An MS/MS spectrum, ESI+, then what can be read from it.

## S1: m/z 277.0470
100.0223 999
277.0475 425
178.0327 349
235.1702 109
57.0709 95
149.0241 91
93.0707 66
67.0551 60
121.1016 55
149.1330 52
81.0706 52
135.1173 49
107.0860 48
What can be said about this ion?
Formula candidates: C13H13N2OS2+ (score 0.79, explains 61%). The first would be C13H12N2OS2 as [M+H]+. If C13H13N2OS2+: assigned ions: 178.0327 C9H8NOS+, 100.0223 C4H6NS+, 93.0707 C7H9+, 81.0706 C6H9+, 67.0551 C5H7+. tR 12.9 min.

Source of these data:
Organism: Pseudomonas putida
Instrument: Q Exactive
Preparation in this study: Strains cultured, extracted and analyzed by LC-MS/MS on a Q Exactive.
Sample metadata: strain: NA-1
Data set: Tiny Earth JGI strains Batch 1
Accession: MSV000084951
